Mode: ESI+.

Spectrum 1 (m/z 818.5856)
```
59.050 = 31 C3H7O+
69.034 = 9 C4H5O+
71.086 = 9 C5H11+
73.029 = 15 C3H5O2+
81.070 = 9 C6H9+
87.045 = 26 C4H7O2+
89.060 = 87 C4H9O2+
105.034 = 28 C7H5O+
113.060 = 68 C6H9O2+
133.086 = 25
171.138 = 10 C10H19O2+
173.060 = 10
255.232 = 100 C16H31O2+
256.235 = 18
```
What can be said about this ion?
Best ion formula, uncertain: C40H84NO15+. Estimated probability 0.56. RT = 29.9 min.
Chance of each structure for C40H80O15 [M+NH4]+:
- CCCCCCCCCCCCCC(=O)OCCOCCOCCOCCOCCOCCOCCOCCOCCOCCOCCOCCOCCO, p=28%
- something else, p=72%

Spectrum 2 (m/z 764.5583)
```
109.102 = 9 C8H13+
113.060 = 100 C6H9O2+
115.076 = 32 C6H11O2+
117.091 = 29 C6H13O2+
133.086 = 57
149.023 = 18
173.060 = 16
175.076 = 14 C11H11O2+
175.133 = 10 C9H19O3+
177.112 = 9
227.200 = 39 C14H27O2+
228.204 = 13
299.061 = 10
307.263 = 10 C20H35O2+
```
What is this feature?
Best ion formula, uncertain: C44H79NO7P+. Estimated probability 0.51. RT = 30.0 min

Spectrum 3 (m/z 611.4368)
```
57.071 = 3
59.050 = 17 C3H7O+
71.086 = 2
88.113 = 7
89.060 = 5 C4H9O2+
95.086 = 2
103.076 = 11 C5H11O2+
149.023 = 3
157.086 = 3
227.200 = 100 C14H27O2+
228.204 = 15
```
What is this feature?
[M+H]+ of C31H62O11; probably CCCCCCCCCCCC(=O)OCCOCCOCCOCCOCCOCCOCCOCCOCCOC or a near isomer. Estimated probability 0.70. RT = 30.0 min.
Chance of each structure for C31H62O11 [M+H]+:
- CCCCCCCCCCCC(=O)OCCOCCOCCOCCOCCOCCOCCOCCOCCOC, p=70%
- something else, p=30%

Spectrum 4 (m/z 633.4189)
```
57.071 = 16 C4H9+
59.050 = 62 C3H7O+
71.086 = 25 C5H11+
85.102 = 14 C6H13+
87.045 = 29 C4H7O2+
89.060 = 100 C4H9O2+
105.034 = 14 C7H5O+
113.060 = 40 C6H9O2+
125.000 = 12
133.086 = 32
149.023 = 14
227.200 = 26 C14H27O2+
228.204 = 22
633.417 = 89 precursor
```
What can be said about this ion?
Tentatively CCCCCCCCCCCC(=O)OCCOCCOCCOCCOCCOCCOCCOCCOCCOC or a related isomer (C31H62O11, [M+Na]+). This ion alone may not settle the call. Estimated probability 0.59. RT = 29.9 min

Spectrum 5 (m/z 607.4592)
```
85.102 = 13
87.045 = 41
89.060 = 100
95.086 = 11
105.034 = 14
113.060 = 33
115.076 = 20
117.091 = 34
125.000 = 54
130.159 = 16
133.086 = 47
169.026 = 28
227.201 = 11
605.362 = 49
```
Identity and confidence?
Fragments with one fitting formula: 130.159 C8H20N+, 89.060 C4H9O2+, 87.045 C4H7O2+, 85.102 C6H13+. Commonly read as 89.060 (polyethylene glycol unit), though other structures fit. RT = 29.9 min

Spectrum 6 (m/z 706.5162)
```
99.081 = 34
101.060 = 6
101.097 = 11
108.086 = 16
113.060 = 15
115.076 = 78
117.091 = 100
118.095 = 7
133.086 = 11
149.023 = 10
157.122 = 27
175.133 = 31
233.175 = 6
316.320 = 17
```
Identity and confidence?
Ranked ion formulas (unconfirmed): C41H73NO6P+ (86% of fragment height). RT = 29.9 min

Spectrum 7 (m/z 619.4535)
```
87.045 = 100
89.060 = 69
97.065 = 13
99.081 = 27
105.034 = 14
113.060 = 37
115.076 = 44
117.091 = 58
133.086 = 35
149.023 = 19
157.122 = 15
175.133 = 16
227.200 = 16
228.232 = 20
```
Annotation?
Fragments with one fitting formula: 89.060 C4H9O2+, 87.045 C4H7O2+. Commonly read as 89.060 (polyethylene glycol unit), though other structures fit. RT = 30.0 min

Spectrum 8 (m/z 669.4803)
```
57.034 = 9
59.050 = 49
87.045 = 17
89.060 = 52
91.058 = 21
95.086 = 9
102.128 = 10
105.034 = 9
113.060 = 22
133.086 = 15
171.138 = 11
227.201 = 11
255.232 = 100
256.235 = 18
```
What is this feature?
Fragments with one fitting formula: 102.128 C6H16N+, 89.060 C4H9O2+, 87.045 C4H7O2+, 59.050 C3H7O+, 57.034 C3H5O+. Commonly read as 89.060 (polyethylene glycol unit), though other structures fit. RT = 30.0 min

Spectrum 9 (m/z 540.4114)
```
59.050 = 12 C3H7O+
103.076 = 10 C5H11O2+
227.200 = 100 C14H27O2+
228.204 = 17
```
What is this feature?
Tentatively CCCCCCCCCCCC(=O)OCCOCCOCCOCCOCCOCCOCCOC or a related isomer (C27H54O9, [M+NH4]+). Estimated probability 0.52. RT = 30.0 min.
Chance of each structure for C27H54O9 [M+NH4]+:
- CCCCCCCCCCCC(=O)OCCOCCOCCOCCOCCOCCOCCOC, p=41%
- something else, p=59%

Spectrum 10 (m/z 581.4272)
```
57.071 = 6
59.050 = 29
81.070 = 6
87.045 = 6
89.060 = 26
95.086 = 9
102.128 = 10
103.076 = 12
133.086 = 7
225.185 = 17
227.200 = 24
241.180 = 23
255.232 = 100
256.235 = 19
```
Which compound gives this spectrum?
Ranked ion formulas (unconfirmed): C31H57N4O6+ (94% of fragment height); C29H62N2O7P+ (100% of fragment height). Fragments with one fitting formula: 102.128 C6H16N+, 89.060 C4H9O2+, 87.045 C4H7O2+, 59.050 C3H7O+, 57.071 C4H9+. Commonly read as 89.060 (polyethylene glycol unit), though other structures fit. RT = 29.9 min

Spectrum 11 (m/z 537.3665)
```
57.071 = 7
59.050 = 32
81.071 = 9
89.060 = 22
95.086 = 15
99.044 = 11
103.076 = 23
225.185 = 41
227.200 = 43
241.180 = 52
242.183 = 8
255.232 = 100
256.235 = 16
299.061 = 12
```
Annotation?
Ranked ion formulas (unconfirmed): C27H53O10+ (88% of fragment height). Fragments with one fitting formula: 89.060 C4H9O2+, 81.071 C6H9+, 59.050 C3H7O+, 57.071 C4H9+. Commonly read as 89.060 (polyethylene glycol unit), though other structures fit. RT = 30.0 min

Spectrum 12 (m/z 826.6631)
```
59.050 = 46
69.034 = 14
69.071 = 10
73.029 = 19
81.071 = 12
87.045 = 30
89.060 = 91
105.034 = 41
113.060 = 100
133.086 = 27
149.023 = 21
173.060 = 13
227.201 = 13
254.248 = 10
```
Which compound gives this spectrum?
Fragments with one fitting formula: 89.060 C4H9O2+, 87.045 C4H7O2+, 81.071 C6H9+, 73.029 C3H5O2+, 69.071 C5H9+, 59.050 C3H7O+. Commonly read as 89.060 (polyethylene glycol unit), though other structures fit. RT = 30.0 min

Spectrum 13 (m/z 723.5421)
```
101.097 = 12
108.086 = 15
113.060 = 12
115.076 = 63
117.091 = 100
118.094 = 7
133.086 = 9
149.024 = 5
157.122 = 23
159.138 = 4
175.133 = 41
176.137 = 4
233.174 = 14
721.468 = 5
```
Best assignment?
Ranked ion formulas (unconfirmed): C42H75O9+ (79% of fragment height). RT = 30.0 min

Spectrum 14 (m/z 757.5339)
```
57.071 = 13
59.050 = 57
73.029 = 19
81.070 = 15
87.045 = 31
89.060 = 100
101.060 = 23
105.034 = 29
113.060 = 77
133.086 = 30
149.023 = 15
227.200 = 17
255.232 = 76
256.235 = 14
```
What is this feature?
Ranked ion formulas (unconfirmed): C42H78O9P+ (100% of fragment height). Fragments with one fitting formula: 89.060 C4H9O2+, 87.045 C4H7O2+, 81.070 C6H9+, 73.029 C3H5O2+, 59.050 C3H7O+, 57.071 C4H9+. Commonly read as 89.060 (polyethylene glycol unit), though other structures fit. RT = 30.0 min

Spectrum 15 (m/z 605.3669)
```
57.034 = 19 C3H5O+
57.071 = 13 C4H9+
59.050 = 100 C3H7O+
71.086 = 11 C5H11+
73.029 = 12 C3H5O2+
81.071 = 10 C6H9+
87.045 = 33 C4H7O2+
89.060 = 62 C4H9O2+
105.034 = 13 C7H5O+
113.060 = 25 C6H9O2+
115.076 = 11 C6H11O2+
117.091 = 18 C6H13O2+
133.086 = 21
603.408 = 34
```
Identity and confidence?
Tentatively CCCCCCCCCCCC(=O)OCCOCCOCCOCCOCCOCCOCCOCCOC or a related isomer (C29H58O10, [M+K]+). This ion alone may not settle the call. Estimated probability 0.57. RT = 29.9 min

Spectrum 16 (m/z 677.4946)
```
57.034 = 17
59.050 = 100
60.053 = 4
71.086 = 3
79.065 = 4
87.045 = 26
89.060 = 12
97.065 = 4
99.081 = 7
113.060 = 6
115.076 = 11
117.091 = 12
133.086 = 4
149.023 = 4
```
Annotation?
Fragments with one fitting formula: 89.060 C4H9O2+, 87.045 C4H7O2+, 59.050 C3H7O+, 57.034 C3H5O+. RT = 29.9 min

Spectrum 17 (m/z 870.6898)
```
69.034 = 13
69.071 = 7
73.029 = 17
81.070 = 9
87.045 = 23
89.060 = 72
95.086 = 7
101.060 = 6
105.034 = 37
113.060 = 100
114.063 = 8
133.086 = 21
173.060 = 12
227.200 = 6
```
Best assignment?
Fragments with one fitting formula: 89.060 C4H9O2+, 87.045 C4H7O2+, 81.070 C6H9+, 73.029 C3H5O2+, 69.071 C5H9+. Commonly read as 89.060 (polyethylene glycol unit), though other structures fit. RT = 29.9 min

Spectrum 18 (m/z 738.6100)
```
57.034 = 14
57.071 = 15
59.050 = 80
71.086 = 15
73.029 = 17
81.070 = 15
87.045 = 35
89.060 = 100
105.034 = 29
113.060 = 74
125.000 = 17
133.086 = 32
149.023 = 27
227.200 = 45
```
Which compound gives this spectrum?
Fragments with one fitting formula: 89.060 C4H9O2+, 87.045 C4H7O2+, 81.070 C6H9+, 73.029 C3H5O2+, 71.086 C5H11+, 59.050 C3H7O+, 57.071 C4H9+, 57.034 C3H5O+. Commonly read as 89.060 (polyethylene glycol unit), though other structures fit. RT = 30.0 min

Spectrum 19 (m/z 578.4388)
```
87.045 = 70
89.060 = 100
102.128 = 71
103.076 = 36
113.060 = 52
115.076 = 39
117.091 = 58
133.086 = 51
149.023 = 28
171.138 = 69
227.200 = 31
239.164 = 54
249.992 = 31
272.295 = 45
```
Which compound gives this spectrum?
Fragments with one fitting formula: 102.128 C6H16N+, 89.060 C4H9O2+, 87.045 C4H7O2+. Commonly read as 89.060 (polyethylene glycol unit), though other structures fit. RT = 29.9 min

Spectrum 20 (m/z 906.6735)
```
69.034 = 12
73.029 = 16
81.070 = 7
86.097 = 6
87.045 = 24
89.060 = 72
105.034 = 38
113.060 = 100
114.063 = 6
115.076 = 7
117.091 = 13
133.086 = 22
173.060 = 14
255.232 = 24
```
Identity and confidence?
Fragments with one fitting formula: 89.060 C4H9O2+, 87.045 C4H7O2+, 86.097 C5H12N+, 81.070 C6H9+, 73.029 C3H5O2+. Commonly read as 89.060 (polyethylene glycol unit), though other structures fit. RT = 29.9 min

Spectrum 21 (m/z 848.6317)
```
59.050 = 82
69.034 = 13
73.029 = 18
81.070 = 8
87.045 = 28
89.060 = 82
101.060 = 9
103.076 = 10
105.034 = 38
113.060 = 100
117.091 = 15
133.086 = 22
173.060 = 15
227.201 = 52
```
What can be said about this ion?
Fragments with one fitting formula: 89.060 C4H9O2+, 87.045 C4H7O2+, 81.070 C6H9+, 73.029 C3H5O2+, 59.050 C3H7O+. Commonly read as 89.060 (polyethylene glycol unit), though other structures fit. RT = 29.9 min

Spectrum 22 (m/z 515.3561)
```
57.034 = 7 C3H5O+
57.071 = 7 C4H9+
59.050 = 43 C3H7O+
71.086 = 7 C5H11+
73.029 = 6 C3H5O2+
87.045 = 14 C4H7O2+
89.060 = 23 C4H9O2+
113.060 = 6 C6H9O2+
117.091 = 6 C6H13O2+
133.086 = 7
149.023 = 6
227.200 = 10 C14H27O2+
228.232 = 7
515.356 = 100 precursor
```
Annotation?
Tentatively CCCCCCCCCCCCCC(=O)OCCOCCOCCOCCOCCOCCO or a related isomer (C26H52O8, [M+Na]+). This ion alone may not settle the call. Estimated probability 0.56. RT = 29.9 min

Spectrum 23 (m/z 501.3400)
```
57.071 = 3 C4H9+
59.050 = 9 C3H7O+
71.086 = 4 C5H11+
85.102 = 3 C6H13+
87.045 = 4 C4H7O2+
89.060 = 13 C4H9O2+
113.060 = 5 C6H9O2+
121.065 = 3 C8H9O+
125.000 = 4
130.159 = 3
133.086 = 4
177.088 = 5
227.201 = 3 C14H27O2+
501.339 = 100 precursor
```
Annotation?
Best ion formula, uncertain: C25H50NaO8+. This ion alone may not settle the call. Estimated probability 0.62. RT = 29.9 min

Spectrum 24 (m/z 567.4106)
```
59.050 = 14 C3H7O+
89.060 = 3
103.076 = 9 C5H11O2+
227.200 = 100 C14H27O2+
228.204 = 16
```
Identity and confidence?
Tentatively CCCCCCCCCCCC(=O)OCCOCCOCCOCCOCCOCCOCCOCCOC or a related isomer (C29H58O10, [M+H]+). Estimated probability 0.69. RT = 30.0 min.
Chance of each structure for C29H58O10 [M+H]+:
- CCCCCCCCCCCC(=O)OCCOCCOCCOCCOCCOCCOCCOCCOC, p=69%
- something else, p=31%

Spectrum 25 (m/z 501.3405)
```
71.086 = 7 C5H11+
85.102 = 6 C6H13+
87.045 = 8 C4H7O2+
89.060 = 27 C4H9O2+
121.065 = 7 C8H9O+
125.000 = 11
130.159 = 7
133.086 = 13
165.091 = 4
169.026 = 5
177.088 = 18
184.073 = 5
193.120 = 5 C10H18NaO2+
501.340 = 100 precursor
```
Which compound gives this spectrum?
Best ion formula, uncertain: C25H50NaO8+. This ion alone may not settle the call. Estimated probability 0.60. RT = 30.0 min

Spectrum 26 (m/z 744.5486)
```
59.050 = 89 C3H7O+
71.086 = 11 C5H11+
73.029 = 11 C3H5O2+
87.045 = 33 C4H7O2+
89.060 = 63 C4H9O2+
103.076 = 23 C5H11O2+
105.034 = 16 C7H5O+
113.060 = 49 C6H9O2+
117.091 = 11 C6H13O2+
133.086 = 20
149.023 = 26
227.200 = 56 C14H27O2+
255.232 = 100 C16H31O2+
256.235 = 17
```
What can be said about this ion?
Best ion formula, uncertain: C37H78NO13+. This spectrum alone may not be enough to confirm it. Estimated probability 0.71. RT = 29.9 min.
Chance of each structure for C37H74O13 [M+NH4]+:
- CCCCCCCCCCCCCC(=O)OCCOCCOCCOCCOCCOCCOCCOCCOCCOCCOCCOC (in silico), p=13%
- something else, p=87%

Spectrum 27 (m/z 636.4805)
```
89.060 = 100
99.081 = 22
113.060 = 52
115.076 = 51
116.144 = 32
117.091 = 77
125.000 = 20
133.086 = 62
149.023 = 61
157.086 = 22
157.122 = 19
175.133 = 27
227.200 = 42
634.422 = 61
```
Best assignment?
Fragments with one fitting formula: 116.144 C7H18N+, 89.060 C4H9O2+. Commonly read as 89.060 (polyethylene glycol unit), though other structures fit. RT = 30.0 min

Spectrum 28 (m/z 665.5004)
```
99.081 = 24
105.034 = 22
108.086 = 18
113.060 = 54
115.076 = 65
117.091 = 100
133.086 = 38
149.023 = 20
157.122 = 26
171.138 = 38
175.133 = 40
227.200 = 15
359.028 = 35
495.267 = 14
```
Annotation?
Ranked ion formulas (unconfirmed): C39H69O8+ (86% of fragment height). RT = 29.9 min

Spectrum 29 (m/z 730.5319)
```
57.034 = 5 C3H5O+
57.071 = 4 C4H9+
59.050 = 27 C3H7O+
71.086 = 5 C5H11+
73.029 = 5 C3H5O2+
87.045 = 11 C4H7O2+
89.060 = 39 C4H9O2+
105.034 = 6 C7H5O+
113.060 = 15 C6H9O2+
133.086 = 12
171.138 = 10 C10H19O2+
227.201 = 7 C14H27O2+
255.232 = 100 C16H31O2+
256.235 = 19
```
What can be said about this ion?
Tentatively CCCCCCCCCCCCCC(=O)OCCOCCOCCOCCOCCOCCOCCOCCOCCOCCOCCO or a related isomer (C36H72O13, [M+NH4]+). Estimated probability 0.55. RT = 30.0 min.
Chance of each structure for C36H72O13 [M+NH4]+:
- CCCCCCCCCCCCCC(=O)OCCOCCOCCOCCOCCOCCOCCOCCOCCOCCOCCO, p=55%
- something else, p=45%

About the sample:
Sample origin: Theonella swinhoei
MS platform: Q Exactive
Study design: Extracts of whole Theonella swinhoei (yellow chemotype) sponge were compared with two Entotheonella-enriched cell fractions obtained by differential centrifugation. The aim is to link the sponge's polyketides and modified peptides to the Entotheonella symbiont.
Sample: strain: yellow chemotype
Study: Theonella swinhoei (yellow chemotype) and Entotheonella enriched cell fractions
